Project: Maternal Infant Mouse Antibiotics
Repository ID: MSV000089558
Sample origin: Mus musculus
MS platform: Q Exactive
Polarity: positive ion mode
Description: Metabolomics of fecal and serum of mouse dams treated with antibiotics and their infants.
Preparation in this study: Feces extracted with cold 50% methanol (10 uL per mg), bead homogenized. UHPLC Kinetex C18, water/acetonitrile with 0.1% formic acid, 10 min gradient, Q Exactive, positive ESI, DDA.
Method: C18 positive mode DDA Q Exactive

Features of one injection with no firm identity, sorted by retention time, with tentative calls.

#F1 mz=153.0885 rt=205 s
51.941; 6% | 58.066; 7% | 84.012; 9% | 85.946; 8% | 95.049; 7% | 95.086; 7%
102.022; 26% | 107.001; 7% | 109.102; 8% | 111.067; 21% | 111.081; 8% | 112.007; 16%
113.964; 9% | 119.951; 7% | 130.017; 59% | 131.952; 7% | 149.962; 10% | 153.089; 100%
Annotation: Tentative composition C5H9N6+. This spectrum alone may not be enough to confirm it.

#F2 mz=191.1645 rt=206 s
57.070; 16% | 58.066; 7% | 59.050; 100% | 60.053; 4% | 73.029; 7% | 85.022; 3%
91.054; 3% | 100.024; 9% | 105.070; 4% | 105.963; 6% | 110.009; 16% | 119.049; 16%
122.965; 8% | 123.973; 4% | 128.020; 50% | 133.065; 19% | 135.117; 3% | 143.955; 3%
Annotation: C10H23O3+; most likely C10H22O3 as [M+H]+. No structure assigned. Likely class: Organooxygen compounds. Confidence 0.89.
Chance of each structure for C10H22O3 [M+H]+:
  1-(1-butoxypropan-2-yloxy)propan-2-ol, CCCCOCC(C)OCC(C)O: 0.27
  2-(2-butoxypropoxy)propan-1-ol, CCCCOC(C)COC(C)CO: 0.05
  3-(3-butoxypropoxy)propan-1-ol, CCCCOCCCOCCCO (in silico): 0.03
  1-(2-butoxypropoxy)propan-2-ol, CCCCOC(C)COCC(C)O: 0.03
  something else: 0.62
Fragment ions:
  57.070: C4H9+
  59.050: C3H7O+
  73.029: C3H5O2+

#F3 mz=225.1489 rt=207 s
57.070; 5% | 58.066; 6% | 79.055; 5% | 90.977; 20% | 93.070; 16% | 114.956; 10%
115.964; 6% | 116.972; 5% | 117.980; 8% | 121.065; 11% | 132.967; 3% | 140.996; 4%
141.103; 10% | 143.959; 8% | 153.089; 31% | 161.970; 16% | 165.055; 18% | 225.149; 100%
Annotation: Tentative composition C13H21O3+.

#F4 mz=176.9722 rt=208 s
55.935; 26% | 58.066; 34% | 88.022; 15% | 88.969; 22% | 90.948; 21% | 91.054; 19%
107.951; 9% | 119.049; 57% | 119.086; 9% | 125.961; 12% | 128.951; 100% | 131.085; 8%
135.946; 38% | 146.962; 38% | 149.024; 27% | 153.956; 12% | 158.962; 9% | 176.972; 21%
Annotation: Likely inorganic or metal-containing ion. Confidence 0.80.

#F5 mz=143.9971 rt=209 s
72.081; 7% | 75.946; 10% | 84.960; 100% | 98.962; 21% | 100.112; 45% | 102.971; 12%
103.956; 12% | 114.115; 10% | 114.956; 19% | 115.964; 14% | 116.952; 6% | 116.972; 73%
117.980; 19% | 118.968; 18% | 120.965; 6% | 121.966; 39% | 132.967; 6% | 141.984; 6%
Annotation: Likely inorganic or metal-containing ion. Confidence 0.80.

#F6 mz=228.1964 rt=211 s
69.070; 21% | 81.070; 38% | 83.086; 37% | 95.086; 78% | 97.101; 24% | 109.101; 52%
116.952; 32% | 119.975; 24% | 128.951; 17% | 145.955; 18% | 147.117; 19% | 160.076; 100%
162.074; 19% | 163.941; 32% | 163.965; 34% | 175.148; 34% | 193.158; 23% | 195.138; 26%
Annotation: Tentative composition C13H26NO2+. Likely class: Carboxylic acids and derivatives. Confidence 0.87.
Fragment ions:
  69.070: C5H9+
  81.070: C6H9+
  83.086: C6H11+
  95.086: C7H11+
  97.101: C7H13+
  109.101: C8H13+
  147.117: C11H15+ (C2H11NO2 lost)
  175.148: C13H19+ (2 H2O + NH3 lost)
  193.158: C13H21O+ (H2O + NH3 lost)

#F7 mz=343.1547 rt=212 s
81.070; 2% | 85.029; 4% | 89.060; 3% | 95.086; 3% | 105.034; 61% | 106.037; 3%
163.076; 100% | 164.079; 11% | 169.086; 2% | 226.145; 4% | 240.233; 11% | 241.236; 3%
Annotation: Tentatively Di(propylene glycol) dibenzoate, CC(COCC(C)OC(=O)c1ccccc1)OC(=O)c1ccccc1 (C20H22O5, [M+H]+). Likely class: Benzene and substituted derivatives. Confidence 0.59.
Chance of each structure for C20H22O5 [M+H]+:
  Di(propylene glycol) dibenzoate, CC(COCC(C)OC(=O)c1ccccc1)OC(=O)c1ccccc1: 0.59
  2-(2-benzoyloxypropoxy)propyl benzoate, CC(COC(=O)c1ccccc1)OCC(C)OC(=O)c1ccccc1: 0.11
  3-(3-benzoyloxypropoxy)propyl benzoate, O=C(OCCCOCCCOC(=O)c1ccccc1)c1ccccc1: 0.10
  2-(1-benzoyloxypropan-2-yloxy)propyl benzoate, CC(COC(=O)c1ccccc1)OC(C)COC(=O)c1ccccc1: 0.09
  something else: 0.11
Fragment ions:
  85.029: C4H5O2+
  105.034: C7H5O+
  163.076: C10H11O2+

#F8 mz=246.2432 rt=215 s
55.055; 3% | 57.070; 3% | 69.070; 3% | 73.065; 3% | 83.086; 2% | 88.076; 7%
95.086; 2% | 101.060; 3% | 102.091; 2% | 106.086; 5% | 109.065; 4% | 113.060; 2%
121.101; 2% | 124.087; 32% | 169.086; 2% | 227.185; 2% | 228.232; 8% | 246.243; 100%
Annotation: Tentative composition C14H32NO2+.

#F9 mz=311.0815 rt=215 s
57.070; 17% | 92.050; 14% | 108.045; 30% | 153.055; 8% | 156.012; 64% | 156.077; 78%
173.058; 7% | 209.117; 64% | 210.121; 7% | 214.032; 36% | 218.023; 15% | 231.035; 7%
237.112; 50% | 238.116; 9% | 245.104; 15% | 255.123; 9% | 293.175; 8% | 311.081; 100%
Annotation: Tentatively Sulfadimethoxine, COc1cc(NS(=O)(=O)c2ccc(N)cc2)nc(OC)n1 (C12H14N4O4S, [M+H]+). Likely class: Benzene and substituted derivatives. Confidence 0.69.
Chance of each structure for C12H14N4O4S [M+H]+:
  Sulfadimethoxine, COc1cc(NS(=O)(=O)c2ccc(N)cc2)nc(OC)n1: 0.69
  sulphamoprine, COc1cc(OC)nc(NS(=O)(=O)c2ccc(N)cc2)n1: 0.19
  Sulfadoxine, COc1ncnc(NS(=O)(=O)c2ccc(N)cc2)c1OC: 0.05
  something else: 0.07
Fragment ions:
  57.070: C4H9+
  92.050: C6H6N+
  108.045: C6H6NO+
  153.055: C8H9O3+
  156.012: C6H6NO2S+
  156.077: C6H10N3O2+
  218.023: C6H8N3O4S+ (C6H7N lost)
  245.104: C12H13N4O2+ (H2O2S lost)
  311.081: precursor

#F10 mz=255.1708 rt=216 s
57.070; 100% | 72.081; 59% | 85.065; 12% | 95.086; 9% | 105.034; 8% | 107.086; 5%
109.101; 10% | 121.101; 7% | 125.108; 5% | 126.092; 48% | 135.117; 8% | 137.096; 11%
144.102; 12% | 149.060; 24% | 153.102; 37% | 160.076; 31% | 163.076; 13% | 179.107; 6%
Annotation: Tentative formulas, best first: C13H23N2O3+ (score 0.66, explains 91%). Under C13H23N2O3+: fragments: 179.107 C11H15O2+, 163.076 C10H11O2+, 160.076 C10H10NO+, 153.102 C8H13N2O+, 144.102 C7H14NO2+, 137.096 C9H13O+, 135.117 C10H15+, 126.092 C7H12NO+, 125.108 C7H13N2+, 121.101 C9H13+, 109.101 C8H13+, 107.086 C8H11+, 105.034 C7H5O+, 95.086 C7H11+, 85.065 C5H9O+, 72.081 C4H10N+, 57.070 C4H9+.

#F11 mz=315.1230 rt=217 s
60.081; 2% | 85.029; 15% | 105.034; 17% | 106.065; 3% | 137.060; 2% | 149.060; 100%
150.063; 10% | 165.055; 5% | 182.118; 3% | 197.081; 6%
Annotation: Likely Diethylene glycol dibenzoate, O=C(OCCOCCOC(=O)c1ccccc1)c1ccccc1 (C18H18O5, [M+H]+). Confidence 0.81.
Chance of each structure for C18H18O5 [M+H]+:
  Diethylene glycol dibenzoate, O=C(OCCOCCOC(=O)c1ccccc1)c1ccccc1: 0.81
  something else: 0.19
Fragment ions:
  85.029: C4H5O2+
  105.034: C7H5O+ benzoyl
  149.060: C9H9O2+ (piece *CCOC(=O)c1ccccc1)
  165.055: C9H9O3+ (piece *OCCOC(=O)c1ccccc1)
  197.081: C10H13O4+

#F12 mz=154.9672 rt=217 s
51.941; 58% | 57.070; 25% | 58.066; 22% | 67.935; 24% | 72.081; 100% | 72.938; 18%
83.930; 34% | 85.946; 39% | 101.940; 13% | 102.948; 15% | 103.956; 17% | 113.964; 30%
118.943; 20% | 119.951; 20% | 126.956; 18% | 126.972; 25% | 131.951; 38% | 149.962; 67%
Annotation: Likely inorganic or metal-containing ion. Confidence 0.80.

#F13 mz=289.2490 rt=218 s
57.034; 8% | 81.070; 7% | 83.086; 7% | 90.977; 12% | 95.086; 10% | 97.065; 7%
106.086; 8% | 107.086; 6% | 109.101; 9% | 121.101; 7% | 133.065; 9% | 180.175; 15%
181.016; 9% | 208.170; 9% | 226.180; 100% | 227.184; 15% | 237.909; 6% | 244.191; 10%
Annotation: Tentative composition C15H33N2O3+. Confidence 0.61.
Fragment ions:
  57.034: C3H5O+
  81.070: C6H9+
  83.086: C6H11+
  95.086: C7H11+
  97.065: C6H9O+
  106.086: C4H12NO2+
  107.086: C8H11+
  109.101: C8H13+
  121.101: C9H13+
  133.065: C9H9O+
  180.175: C12H22N+
  208.170: C13H22NO+ (C2H11NO2 lost)
  226.180: C13H24NO2+ (C2H9NO lost)
  244.191: C13H26NO3+ (C2H7N lost)

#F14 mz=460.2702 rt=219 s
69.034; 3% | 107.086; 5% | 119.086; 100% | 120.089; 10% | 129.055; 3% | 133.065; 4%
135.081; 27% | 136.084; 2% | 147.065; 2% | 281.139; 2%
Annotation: Tentative formulas, best first: C26H38NO6+ (score 0.83, explains 87%). Under C26H38NO6+: fragments: 135.081 C9H11O+, 119.086 C9H11+, 107.086 C8H11+. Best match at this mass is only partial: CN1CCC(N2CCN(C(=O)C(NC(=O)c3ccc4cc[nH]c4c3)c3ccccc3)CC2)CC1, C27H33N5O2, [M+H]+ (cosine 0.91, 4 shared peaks).

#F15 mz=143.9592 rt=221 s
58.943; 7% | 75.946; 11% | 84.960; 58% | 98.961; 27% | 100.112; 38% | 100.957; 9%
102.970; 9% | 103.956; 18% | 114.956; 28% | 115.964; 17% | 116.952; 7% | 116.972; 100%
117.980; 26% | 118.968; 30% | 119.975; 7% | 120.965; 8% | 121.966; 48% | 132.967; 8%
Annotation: Likely inorganic or metal-containing ion. Confidence 0.80.

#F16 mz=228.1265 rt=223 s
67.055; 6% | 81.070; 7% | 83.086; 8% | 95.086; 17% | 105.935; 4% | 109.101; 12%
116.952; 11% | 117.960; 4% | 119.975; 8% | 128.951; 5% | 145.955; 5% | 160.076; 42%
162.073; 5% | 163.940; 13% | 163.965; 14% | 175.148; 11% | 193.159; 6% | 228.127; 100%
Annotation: Low-mass fragments fit 109.101 C8H13+, 95.086 C7H11+, 83.086 C6H11+, 81.070 C6H9+, 67.055 C5H7+.

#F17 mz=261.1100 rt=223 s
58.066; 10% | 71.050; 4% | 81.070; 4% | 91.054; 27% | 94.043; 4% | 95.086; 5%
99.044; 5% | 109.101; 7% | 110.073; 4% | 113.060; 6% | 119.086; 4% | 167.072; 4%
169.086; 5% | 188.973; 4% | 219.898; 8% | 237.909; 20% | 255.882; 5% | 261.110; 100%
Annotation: Tentative composition C13H18NaO4+. Another ion of the same compound would help confirm this. Confidence 0.79.
Fragment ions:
  71.050: C4H7O+
  81.070: C6H9+
  91.054: C7H7+
  95.086: C7H11+
  99.044: C5H7O2+
  109.101: C8H13+
  113.060: C6H9O2+
  119.086: C9H11+
  169.086: C9H13O3+ (C4H5NaO lost)
  261.110: precursor

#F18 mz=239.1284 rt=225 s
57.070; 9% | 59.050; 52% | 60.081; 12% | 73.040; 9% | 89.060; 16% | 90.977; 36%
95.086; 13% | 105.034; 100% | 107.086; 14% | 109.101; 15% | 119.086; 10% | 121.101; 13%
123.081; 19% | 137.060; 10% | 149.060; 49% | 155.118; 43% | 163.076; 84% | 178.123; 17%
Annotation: Tentative composition C13H19O4+. Confidence 0.80.
Fragment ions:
  57.070: C4H9+
  59.050: C3H7O+
  89.060: C4H9O2+
  95.086: C7H11+
  105.034: C7H5O+
  107.086: C8H11+
  109.101: C8H13+
  119.086: C9H11+
  121.101: C9H13+
  123.081: C8H11O+
  137.060: C8H9O2+
  149.060: C9H9O2+ (C4H10O2 lost)
  163.076: C10H11O2+ (C3H8O2 lost)

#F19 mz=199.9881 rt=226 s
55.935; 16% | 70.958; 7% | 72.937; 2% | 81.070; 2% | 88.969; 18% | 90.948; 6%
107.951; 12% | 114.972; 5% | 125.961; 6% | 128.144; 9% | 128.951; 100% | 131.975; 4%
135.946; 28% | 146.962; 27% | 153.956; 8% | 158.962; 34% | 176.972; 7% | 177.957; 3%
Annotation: Likely inorganic or metal-containing ion. Confidence 0.80.

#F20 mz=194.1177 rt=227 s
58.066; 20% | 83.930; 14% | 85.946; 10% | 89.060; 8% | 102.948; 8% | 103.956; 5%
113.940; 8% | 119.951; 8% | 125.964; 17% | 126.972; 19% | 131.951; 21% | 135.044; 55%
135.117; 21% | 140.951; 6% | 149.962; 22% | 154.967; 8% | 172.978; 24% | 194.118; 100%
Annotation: Tentative composition C11H16NO2+. This scan alone may not settle the call.

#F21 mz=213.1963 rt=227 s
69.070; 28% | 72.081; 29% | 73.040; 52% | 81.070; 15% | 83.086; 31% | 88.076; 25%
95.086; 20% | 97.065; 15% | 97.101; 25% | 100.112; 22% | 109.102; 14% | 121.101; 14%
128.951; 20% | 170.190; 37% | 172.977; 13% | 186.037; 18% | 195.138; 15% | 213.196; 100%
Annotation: C12H25N2O+; most likely C12H24N2O as [M+H]+. No structure assigned. Confidence 0.76.
Chance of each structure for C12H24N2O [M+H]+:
  C=CCCCCCCCCCNC(N)=O (in silico): 0.12
  5-nonyl-4,5-dihydro-1,3-oxazol-2-amine, CCCCCCCCCC1CN=C(N)O1: 0.08
  something else: 0.80
Fragment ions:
  69.070: C5H9+
  72.081: C4H10N+
  73.040: C2H5N2O+
  81.070: C6H9+
  83.086: C6H11+
  88.076: C4H10NO+
  95.086: C7H11+
  97.065: C6H9O+
  97.101: C7H13+
  100.112: C6H14N+
  109.102: C8H13+
  121.101: C9H13+ (C3H12N2O lost)
  170.190: C11H24N+ (HNCO lost)
  213.196: precursor

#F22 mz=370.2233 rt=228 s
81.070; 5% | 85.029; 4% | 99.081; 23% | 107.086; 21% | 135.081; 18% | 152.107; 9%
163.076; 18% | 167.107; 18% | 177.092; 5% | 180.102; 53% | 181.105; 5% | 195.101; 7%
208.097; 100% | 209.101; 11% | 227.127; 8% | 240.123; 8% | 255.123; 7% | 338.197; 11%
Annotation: Losses from the precursor: CH4O to 338.197. Tentative formulas, best first: C19H32NO6+ (score 0.71, explains 86%). Under C19H32NO6+: fragment formulas: 338.197 C18H28NO5+, 255.123 C13H19O5+, 240.123 C12H18NO4+, 227.127 C12H19O4+, 208.097 C11H14NO3+, 195.101 C11H15O3+, 180.102 C10H14NO2+, 177.092 C11H13O2+, 167.107 C10H15O2+, 163.076 C10H11O2+, 152.107 C9H14NO+, 135.081 C9H11O+, 107.086 C8H11+, 99.081 C6H11O+, 85.029 C4H5O2+, 81.070 C6H9+.

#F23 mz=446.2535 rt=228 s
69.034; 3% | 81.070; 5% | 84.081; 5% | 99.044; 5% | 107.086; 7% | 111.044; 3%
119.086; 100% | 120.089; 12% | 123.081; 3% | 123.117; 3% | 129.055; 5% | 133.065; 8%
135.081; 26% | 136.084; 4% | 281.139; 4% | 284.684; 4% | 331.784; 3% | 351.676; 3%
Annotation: C25H36NO6+; most likely C25H32O6 as [M+NH4]+. No structure assigned. Confidence 0.86.
Chance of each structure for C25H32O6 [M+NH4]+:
  Cc1ccc(C2OC(C(O)CO)C3OC(c4ccc(C)c(C)c4)OC(C)C3O2)cc1C: 0.13
  Cc1ccc(C2OC3COC(c4ccc(C(C)C)cc4)OC3C(C(O)CO)O2)cc1C: 0.09
  Cc1ccc(C2OCC3OC(c4ccc(C(C)C)cc4)OC(C(O)CO)C3O2)cc1C: 0.05
  something else: 0.73
Fragment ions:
  81.070: C6H9+
  99.044: C5H7O2+
  107.086: C8H11+
  119.086: C9H11+
  129.055: C6H9O3+
  133.065: C9H9O+
  135.081: C9H11O+

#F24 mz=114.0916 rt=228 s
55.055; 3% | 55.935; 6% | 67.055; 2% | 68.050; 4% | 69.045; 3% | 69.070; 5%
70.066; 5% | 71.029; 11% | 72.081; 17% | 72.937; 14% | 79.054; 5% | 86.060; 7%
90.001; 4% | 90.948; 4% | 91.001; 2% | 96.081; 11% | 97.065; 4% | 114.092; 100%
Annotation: C6H12NO+; most likely C6H11NO as [M+H]+. No structure assigned. Confidence 0.82.
Chance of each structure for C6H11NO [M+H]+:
  3-iminohexan-2-one, CCCC(=N)C(C)=O: 0.08
  2-Acetylpyrrolidine, CC(=O)C1CCCN1: 0.05
  5-iminohexan-2-one, CC(=N)CCC(C)=O: 0.03
  something else: 0.84
Fragment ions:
  55.055: C4H7+ (C2H5NO lost)
  67.055: C5H7+ (CH5NO lost)
  68.050: C4H6N+ (C2H6O lost)
  69.070: C5H9+ (CH3NO lost)
  70.066: C4H8N+ (C2H4O lost)
  72.081: C4H10N+ (C2H2O lost)
  79.054: C6H7+ (H2O + NH3 lost)
  86.060: C4H8NO+ (C2H4 lost)
  96.081: C6H10N+ (H2O lost)
  97.065: C6H9O+ (NH3 lost)
  114.092: precursor

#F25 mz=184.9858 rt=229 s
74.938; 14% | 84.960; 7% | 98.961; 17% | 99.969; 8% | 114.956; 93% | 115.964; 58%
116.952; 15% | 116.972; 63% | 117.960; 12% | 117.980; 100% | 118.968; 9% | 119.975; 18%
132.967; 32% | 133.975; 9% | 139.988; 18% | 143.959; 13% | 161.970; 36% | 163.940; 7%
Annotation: Likely inorganic or metal-containing ion. Confidence 0.80.
